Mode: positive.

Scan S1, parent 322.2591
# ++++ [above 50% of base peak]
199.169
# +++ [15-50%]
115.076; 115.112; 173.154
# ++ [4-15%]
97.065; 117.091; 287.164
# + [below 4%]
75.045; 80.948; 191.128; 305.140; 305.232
C16H36NO5+; most likely C16H32O5 as [M+NH4]+. No structure assigned. Some main peaks are unassigned, so the spectrum may be mixed. Observed at 9.4 min.

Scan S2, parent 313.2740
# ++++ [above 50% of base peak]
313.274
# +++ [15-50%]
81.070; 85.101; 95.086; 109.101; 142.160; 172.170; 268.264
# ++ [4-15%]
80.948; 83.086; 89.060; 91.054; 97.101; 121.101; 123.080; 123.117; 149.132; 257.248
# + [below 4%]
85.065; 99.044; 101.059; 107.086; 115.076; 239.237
Tentatively the lipid MG 16:0 (C19H38O4, [M+H-H2O]+). Observed at 9.2 min.

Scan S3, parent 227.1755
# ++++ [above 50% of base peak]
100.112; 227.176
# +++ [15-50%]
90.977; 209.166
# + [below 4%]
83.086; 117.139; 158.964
Mass differences fit H2O to 209.166. Tentatively 1,8-diazacyclotetradecane-2,7-dione, O=C1CCCCC(=O)NCCCCCCN1 (C12H22N2O2, [M+H]+). Observed at 9.3 min.
Candidates for C12H22N2O2 [M+H]+, with the chance of each: 1,8-diazacyclotetradecane-2,7-dione, O=C1CCCCC(=O)NCCCCCCN1 (0.65); not listed (0.35)

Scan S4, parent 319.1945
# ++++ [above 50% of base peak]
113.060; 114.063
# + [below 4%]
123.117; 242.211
C15H28NO6+; most likely C15H24O6 as [M+NH4]+. No structure assigned. The selected precursor is its M+1 isotope peak. Observed at 9.3 min.

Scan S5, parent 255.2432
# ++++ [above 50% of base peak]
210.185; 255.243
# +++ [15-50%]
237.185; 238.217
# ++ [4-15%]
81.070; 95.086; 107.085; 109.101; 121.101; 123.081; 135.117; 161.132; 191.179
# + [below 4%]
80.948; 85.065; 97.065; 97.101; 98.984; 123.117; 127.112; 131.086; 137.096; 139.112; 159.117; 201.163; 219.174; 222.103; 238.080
Mass differences fit NH3 to 238.217, C2H7N to 210.185. Tentative composition C15H31N2O+. This spectrum alone may not be enough to confirm it. Observed at 9.2 min.

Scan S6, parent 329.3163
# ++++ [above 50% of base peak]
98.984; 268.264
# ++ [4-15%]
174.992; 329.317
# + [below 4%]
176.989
[M+H]+ of C19H40N2O2; a weak lead is N,N-dimethyl-3-(tetradecanoylamino)propan-1-amine oxide, CCCCCCCCCCCCCC(=O)NCCC[N+](C)(C)[O-] or something close to it. Class: Fatty Acyls. Observed at 9.3 min.
Candidates for C19H40N2O2 [M+H]+, with the chance of each: N,N-dimethyl-3-(tetradecanoylamino)propan-1-amine oxide, CCCCCCCCCCCCCC(=O)NCCC[N+](C)(C)[O-] (0.57); not listed (0.43)

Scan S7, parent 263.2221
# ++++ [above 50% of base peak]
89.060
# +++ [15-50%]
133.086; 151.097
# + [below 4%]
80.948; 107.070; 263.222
Likely 2-[2-(2-octoxyethoxy)ethoxy]ethanol, CCCCCCCCOCCOCCOCCO (C14H30O4, [M+H]+). Class: Organooxygen compounds. Observed at 9.4 min.
Candidates for C14H30O4 [M+H]+, with the chance of each: 2-[2-(2-octoxyethoxy)ethoxy]ethanol, CCCCCCCCOCCOCCOCCO (0.77); 2-[2-[2-(2-ethylhexoxy)ethoxy]ethoxy]ethanol, CCCCC(CC)COCCOCCOCCO (0.03); not listed (0.20)

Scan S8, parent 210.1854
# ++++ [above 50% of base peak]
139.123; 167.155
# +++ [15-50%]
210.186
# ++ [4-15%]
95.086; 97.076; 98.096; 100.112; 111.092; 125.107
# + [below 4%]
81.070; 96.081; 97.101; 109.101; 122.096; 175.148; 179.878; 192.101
Tentative composition C13H24NO+. Some main peaks are unassigned, so the spectrum may be mixed. Observed at 9.2 min.

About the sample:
Source given for the study: Ocean Environmental Samples
MS platform: Q Exactive
Method: Q Exactive
Dataset: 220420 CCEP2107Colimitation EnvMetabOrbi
